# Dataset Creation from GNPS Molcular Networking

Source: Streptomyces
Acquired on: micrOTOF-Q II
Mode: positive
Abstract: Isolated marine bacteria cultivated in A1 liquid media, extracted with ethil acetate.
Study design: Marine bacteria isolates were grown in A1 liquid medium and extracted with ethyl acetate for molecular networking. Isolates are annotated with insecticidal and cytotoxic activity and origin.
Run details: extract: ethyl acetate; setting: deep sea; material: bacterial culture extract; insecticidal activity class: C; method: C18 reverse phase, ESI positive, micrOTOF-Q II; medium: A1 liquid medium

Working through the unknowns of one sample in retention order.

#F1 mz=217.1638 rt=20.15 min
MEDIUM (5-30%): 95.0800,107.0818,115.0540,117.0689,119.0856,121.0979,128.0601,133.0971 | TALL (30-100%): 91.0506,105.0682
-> Unassigned.

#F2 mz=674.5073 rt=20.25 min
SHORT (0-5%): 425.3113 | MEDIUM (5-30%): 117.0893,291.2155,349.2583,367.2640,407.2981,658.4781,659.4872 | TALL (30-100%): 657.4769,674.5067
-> Losses from the precursor: NH3 to 657.4769. Ranked ion formulas (unconfirmed): C39H68N3O6+ (88% of fragment height).

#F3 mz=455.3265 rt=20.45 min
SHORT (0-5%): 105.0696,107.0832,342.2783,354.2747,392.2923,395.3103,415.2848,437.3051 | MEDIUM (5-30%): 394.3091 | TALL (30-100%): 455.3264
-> Ion formula probably C28H43N2O3+.
Annotated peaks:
  105.0696 = C8H9+
  342.2783 = C23H36NO+
  392.2923 = C27H38NO+ loss of CH5NO2
  394.3091 = C27H40NO+ loss of CH3NO2
  455.3264 = precursor

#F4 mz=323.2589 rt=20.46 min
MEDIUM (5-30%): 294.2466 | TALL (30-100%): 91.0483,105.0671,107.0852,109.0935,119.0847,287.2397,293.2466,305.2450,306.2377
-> Ion formula probably C20H35O3+. Much of the strong signal is not assigned to this ion.

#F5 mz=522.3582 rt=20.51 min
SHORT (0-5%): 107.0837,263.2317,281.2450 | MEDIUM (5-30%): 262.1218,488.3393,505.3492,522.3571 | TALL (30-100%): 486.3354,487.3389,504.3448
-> Losses from the precursor: H2O to 504.3448, 2 H2O to 486.3354.

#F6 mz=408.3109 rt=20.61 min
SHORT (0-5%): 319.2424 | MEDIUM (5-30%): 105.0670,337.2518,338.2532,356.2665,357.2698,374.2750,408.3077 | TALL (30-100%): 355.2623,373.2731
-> Likely formula C24H38O4 ([M+NH4]+, ion C24H42NO4+). Likely class: Steroids and steroid derivatives.
Annotated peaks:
  319.2424 = C24H31+ loss of H11NO4
  337.2518 = C24H33O+ loss of H9NO3
  355.2623 = C24H35O2+ loss of 2 H2O + NH3
  373.2731 = C24H37O3+ loss of H2O + NH3
  408.3077 = precursor
Possible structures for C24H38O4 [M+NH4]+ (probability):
  3a,7k-chenodeoxy-cholic-acid, CC(CCC(=O)O)C1CCC2C3C(=O)CC4CC(O)CCC4(C)C3CCC12C (30%)
  12alpha-hydroxy-3-oxo-5beta-cholan-24-oate, CC(CCC(=O)O)C1CCC2C3CCC4CC(=O)CCC4(C)C3CC(O)C12C (17%)
  CC(CCC(=O)O)C1CCC2C3CC(=O)C4CC(O)CCC4(C)C3CCC12C (5%)
  something else (48%)

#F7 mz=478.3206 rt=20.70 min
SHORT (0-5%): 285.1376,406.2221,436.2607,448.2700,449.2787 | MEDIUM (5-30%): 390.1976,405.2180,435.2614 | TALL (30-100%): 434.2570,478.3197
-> Tentatively CCN=C1C=CC(=C(c2ccc(N(CC)CC)cc2)c2ccc(N(CC)CC)cc2)c2ccccc21 (C33H39N3, [M+H]+). Likely class: Benzene and substituted derivatives.
Annotated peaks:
  285.1376 = C20H17N2+
  434.2570 = C30H32N3+ loss of C3H8
  448.2700 = C31H34N3+ loss of C2H6
  478.3197 = precursor
Possible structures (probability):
  CCN=C1C=CC(=C(c2ccc(N(CC)CC)cc2)c2ccc(N(CC)CC)cc2)c2ccccc21 as [M+H]+ (56%)
  cascade blue, CCNc1cc(C(=C2C=CC(=[N+](CC)CC)C=C2)c2ccc(N(CC)CC)cc2)cc2ccccc12 as [M]+ (5%)
  CCN=C1C=C(c2ccc(N(CC)CC)cc2)C(=Cc2ccc(N(CC)CC)cc2)c2ccccc21 as [M+H]+ (5%)
  something else (34%)

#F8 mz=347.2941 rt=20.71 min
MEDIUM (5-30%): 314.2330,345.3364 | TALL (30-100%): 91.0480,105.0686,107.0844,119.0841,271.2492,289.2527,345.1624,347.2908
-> Ion formula probably C23H39O2+. Much of the strong signal is not assigned to this ion.

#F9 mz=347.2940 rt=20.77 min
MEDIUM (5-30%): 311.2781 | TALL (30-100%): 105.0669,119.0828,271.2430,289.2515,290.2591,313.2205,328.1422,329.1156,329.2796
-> Ion formula probably C23H39O2+. Much of the strong signal is not assigned to this ion.

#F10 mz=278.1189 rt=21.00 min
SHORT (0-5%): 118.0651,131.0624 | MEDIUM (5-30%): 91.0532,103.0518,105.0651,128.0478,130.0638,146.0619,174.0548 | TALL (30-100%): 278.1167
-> By mass alone: 118.0651 C8H8N+.

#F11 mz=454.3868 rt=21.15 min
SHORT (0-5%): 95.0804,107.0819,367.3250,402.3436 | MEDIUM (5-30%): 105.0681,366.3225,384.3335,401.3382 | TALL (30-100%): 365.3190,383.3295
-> Ranked ion formulas (unconfirmed): C27H52NO4+ (39% of fragment height).

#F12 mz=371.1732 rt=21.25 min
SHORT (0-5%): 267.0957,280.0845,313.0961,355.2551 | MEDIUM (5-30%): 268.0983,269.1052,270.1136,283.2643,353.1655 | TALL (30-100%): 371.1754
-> Ranked ion formulas (unconfirmed): C24H23N2O2+ (52% of fragment height).

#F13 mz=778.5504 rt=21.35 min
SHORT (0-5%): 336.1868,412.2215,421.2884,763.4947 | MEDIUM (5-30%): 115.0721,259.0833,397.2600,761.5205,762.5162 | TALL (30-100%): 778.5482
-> Losses from the precursor: NH3 to 761.5205.

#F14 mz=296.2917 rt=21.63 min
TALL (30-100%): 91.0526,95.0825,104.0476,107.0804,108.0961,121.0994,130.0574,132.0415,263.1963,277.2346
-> Unassigned.

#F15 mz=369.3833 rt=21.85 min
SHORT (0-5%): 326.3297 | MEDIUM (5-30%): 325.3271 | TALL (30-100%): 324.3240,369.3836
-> Likely Stearamidopropyl dimethylamine, CCCCCCCCCCCCCCCCCC(=O)NCCCN(C)C or a close isomer (C23H48N2O, [M+H]+). Likely class: Fatty Acyls.
Annotated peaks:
  324.3240 = C21H42NO+ loss of C2H7N
  369.3836 = precursor
Possible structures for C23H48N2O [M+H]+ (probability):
  Stearamidopropyl dimethylamine, CCCCCCCCCCCCCCCCCC(=O)NCCCN(C)C (80%)
  something else (20%)

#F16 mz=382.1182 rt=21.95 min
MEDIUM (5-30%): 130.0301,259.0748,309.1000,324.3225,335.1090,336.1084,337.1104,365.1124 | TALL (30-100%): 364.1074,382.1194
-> Likely formula C23H15N3O3 ([M+H]+, ion C23H16N3O3+).
Annotated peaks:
  259.0748 = C18H11O2+
  309.1000 = C21H13N2O+ loss of C2H3NO2
  364.1074 = C23H14N3O2+ loss of H2O
  382.1194 = precursor

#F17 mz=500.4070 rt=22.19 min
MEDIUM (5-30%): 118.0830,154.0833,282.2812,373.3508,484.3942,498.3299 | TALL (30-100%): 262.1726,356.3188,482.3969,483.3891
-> Losses from the precursor: H2O to 482.3969.

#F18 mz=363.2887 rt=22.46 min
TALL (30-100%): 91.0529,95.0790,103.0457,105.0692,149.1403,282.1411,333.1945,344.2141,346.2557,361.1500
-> By mass alone: 105.0692 C8H9+.

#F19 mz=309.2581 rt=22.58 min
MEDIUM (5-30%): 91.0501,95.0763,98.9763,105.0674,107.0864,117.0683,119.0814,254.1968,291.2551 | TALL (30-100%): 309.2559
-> Not annotated.

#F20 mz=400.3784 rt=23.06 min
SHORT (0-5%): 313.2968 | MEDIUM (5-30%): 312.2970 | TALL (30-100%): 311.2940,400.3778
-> Tentatively 2-hydroxyethyl-dimethyl-(2-octadecanoyloxyethyl)azanium, CCCCCCCCCCCCCCCCCC(=O)OCC[N+](C)(C)CCO or a related isomer (C24H50NO3, [M]+).
Annotated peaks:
  311.2940 = C20H39O2+ loss of C4H11NO
  400.3778 = precursor
Possible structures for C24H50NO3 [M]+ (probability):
  2-hydroxyethyl-dimethyl-(2-octadecanoyloxyethyl)azanium, CCCCCCCCCCCCCCCCCC(=O)OCC[N+](C)(C)CCO (59%)
  something else (41%)

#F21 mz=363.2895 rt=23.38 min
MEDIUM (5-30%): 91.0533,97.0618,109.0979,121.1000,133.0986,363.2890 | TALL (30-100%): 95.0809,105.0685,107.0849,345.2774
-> Losses from the precursor: H2O to 345.2774. By mass alone: 121.1000 C9H13+, 107.0849 C8H11+, 91.0533 C7H7+.

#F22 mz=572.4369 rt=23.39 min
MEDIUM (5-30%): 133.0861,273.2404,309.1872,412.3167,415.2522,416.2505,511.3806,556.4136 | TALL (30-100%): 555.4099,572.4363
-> Likely formula C28H58O10 ([M+NH4]+, ion C28H62NO10+). Likely class: Organooxygen compounds.
Annotated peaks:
  133.0861 = C6H13O3+
  273.2404 = C16H33O3+
  309.1872 = C14H29O7+
  415.2522 = C18H39O10+
  511.3806 = C26H55O9+ loss of C2H7NO
  555.4099 = C28H59O10+ loss of NH3
  572.4363 = precursor
Possible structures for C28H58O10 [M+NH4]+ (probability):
  CCCCCCCCCCOCCOCCOCCOCCOCCOCCOCCOCCOCCO (49%)
  CC(C)CCCCCCCOCCOCCOCCOCCOCCOCCOCCOCCOCCO (4%)
  something else (47%)

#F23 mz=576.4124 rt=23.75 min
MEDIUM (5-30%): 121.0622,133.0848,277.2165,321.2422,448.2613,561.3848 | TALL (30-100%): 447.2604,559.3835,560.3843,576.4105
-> Tentatively Anapoe-X-114, CC(C)(C)CC(C)(C)c1ccc(OCCOCCOCCOCCOCCOCCOCCOCCO)cc1 (C30H54O9, [M+NH4]+). Likely class: Benzene and substituted derivatives.
Annotated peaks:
  133.0848 = C6H13O3+
  277.2165 = C18H29O2+
  559.3835 = C30H55O9+ loss of NH3
  576.4105 = precursor
Possible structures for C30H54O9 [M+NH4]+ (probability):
  Anapoe-X-114, CC(C)(C)CC(C)(C)c1ccc(OCCOCCOCCOCCOCCOCCOCCOCCO)cc1 (63%)
  something else (37%)

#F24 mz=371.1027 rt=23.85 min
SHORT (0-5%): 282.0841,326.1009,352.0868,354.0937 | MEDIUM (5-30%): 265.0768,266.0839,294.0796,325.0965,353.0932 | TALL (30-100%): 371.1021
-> Reads as metal adduct ion.

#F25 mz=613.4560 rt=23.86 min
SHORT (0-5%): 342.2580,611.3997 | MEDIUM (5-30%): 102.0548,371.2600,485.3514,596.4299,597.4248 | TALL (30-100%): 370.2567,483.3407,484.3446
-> Losses from the precursor: NH3 to 596.4299. By mass alone: 102.0548 C4H8NO2+.

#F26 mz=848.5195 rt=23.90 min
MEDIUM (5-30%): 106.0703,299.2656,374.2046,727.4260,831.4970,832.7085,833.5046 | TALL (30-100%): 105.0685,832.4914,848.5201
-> Unknown.

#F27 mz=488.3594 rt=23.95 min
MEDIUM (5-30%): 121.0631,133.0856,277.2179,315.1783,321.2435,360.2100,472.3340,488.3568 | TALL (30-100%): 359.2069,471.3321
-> Likely CC(C)(C)CC(C)(C)c1ccc(OCCOCCOCCOCCOCCOCCO)cc1 (C26H46O7, [M+NH4]+). Likely class: Benzene and substituted derivatives.
Annotated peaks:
  121.0631 = C8H9O+
  315.1783 = C16H27O6+
  359.2069 = C18H31O7+ (*c1ccc(OCCOCCOCCOCCOCCOCCO)cc1)
  471.3321 = C26H47O7+ loss of NH3
  488.3568 = precursor
Possible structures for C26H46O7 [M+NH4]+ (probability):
  CC(C)(C)CC(C)(C)c1ccc(OCCOCCOCCOCCOCCOCCO)cc1 (74%)
  something else (26%)

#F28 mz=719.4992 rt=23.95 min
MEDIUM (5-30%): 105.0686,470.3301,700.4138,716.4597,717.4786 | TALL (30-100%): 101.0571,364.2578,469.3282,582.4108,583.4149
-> Not annotated.

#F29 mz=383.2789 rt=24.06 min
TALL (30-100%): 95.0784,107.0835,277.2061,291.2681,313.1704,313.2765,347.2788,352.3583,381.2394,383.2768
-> Ion formula probably C22H39O5+. Much of the strong signal is not assigned to this ion.

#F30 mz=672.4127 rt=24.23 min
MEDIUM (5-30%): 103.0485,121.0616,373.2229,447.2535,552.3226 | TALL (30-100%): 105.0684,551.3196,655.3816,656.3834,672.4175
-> Losses from the precursor: NH3 to 655.3816. By mass alone: 103.0485 C3H7N2O2+.

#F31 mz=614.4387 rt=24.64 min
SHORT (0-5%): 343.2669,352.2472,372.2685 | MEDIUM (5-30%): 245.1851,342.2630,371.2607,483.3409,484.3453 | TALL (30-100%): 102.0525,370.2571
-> Likely formula C32H59N3O8 ([M+H]+, ion C32H60N3O8+). Likely class: Polypeptides.
Annotated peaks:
  245.1851 = C12H25N2O3+
  342.2630 = C19H36NO4+
  370.2571 = C20H36NO5+
  483.3409 = C26H47N2O6+

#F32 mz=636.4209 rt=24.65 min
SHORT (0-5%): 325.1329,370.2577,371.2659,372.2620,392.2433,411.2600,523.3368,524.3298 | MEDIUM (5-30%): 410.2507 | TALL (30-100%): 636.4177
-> Likely formula C32H59N3O8 ([M+Na]+, ion C32H59N3NaO8+). This ion alone may not settle the call.
Annotated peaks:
  370.2577 = C20H36NO5+
  371.2659 = C21H36N2NaO2+
  372.2620 = C20H35N3NaO2+
  392.2433 = C22H34NO5+
  636.4177 = precursor

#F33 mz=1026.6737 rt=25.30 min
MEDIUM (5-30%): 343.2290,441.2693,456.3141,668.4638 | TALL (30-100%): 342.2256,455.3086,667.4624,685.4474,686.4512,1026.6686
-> Tentatively CC(C)CCCCCCCC(O)CC(=O)NC(CCC(=O)O)C(=O)NC(CC(C)C)C(=O)NC(CC(C)C)C(=O)NC(C(=O)NC(CC(=O)O)C(=O)NC(CC(C)C)C(=O)NC(CC(C)C)C(=O)O)C(C)C or a related isomer (C51H91N7O14, [M+H]+). Likely class: Carboxylic acids and derivatives.
Possible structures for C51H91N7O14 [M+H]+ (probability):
  CC(C)CCCCCCCC(O)CC(=O)NC(CCC(=O)O)C(=O)NC(CC(C)C)C(=O)NC(CC(C)C)C(=O)NC(C(=O)NC(CC(=O)O)C(=O)NC(CC(C)C)C(=O)NC(CC(C)C)C(=O)O)C(C)C (31%)
  something else (69%)

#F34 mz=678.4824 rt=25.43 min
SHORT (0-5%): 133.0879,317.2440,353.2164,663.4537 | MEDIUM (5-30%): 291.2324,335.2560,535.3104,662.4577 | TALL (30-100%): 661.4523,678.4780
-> Likely formula C35H64O11 ([M+NH4]+, ion C35H68NO11+). A better scan would help confirm this.
Annotated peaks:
  291.2324 = C19H31O2+
  317.2440 = C21H33O2+
  335.2560 = C21H35O3+
  353.2164 = C16H33O8+
  535.3104 = C26H47O11+
  661.4523 = C35H65O11+ loss of NH3
  678.4780 = precursor
Possible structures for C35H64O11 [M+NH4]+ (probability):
  CCCCCCCCCc1ccc(OCCOCCOCCOCCOCCOCCOCCOCCOCCOCCO)cc1 (40%)
  CC(C)CCCCCCc1ccc(OCCOCCOCCOCCOCCOCCOCCOCCOCCOCCO)cc1 (4%)
  CCCCCCCCCc1ccccc1OCCOCCOCCOCCOCCOCCOCCOCCOCCOCCO (3%)
  CC(C)C(C)CC(C)(C)c1ccc(OCCOCCOCCOCCOCCOCCOCCOCCOCCOCCO)cc1 (3%)
  CCCCCCC(C)(C)c1ccc(OCCOCCOCCOCCOCCOCCOCCOCCOCCOCCO)cc1 (3%)
  something else (47%)
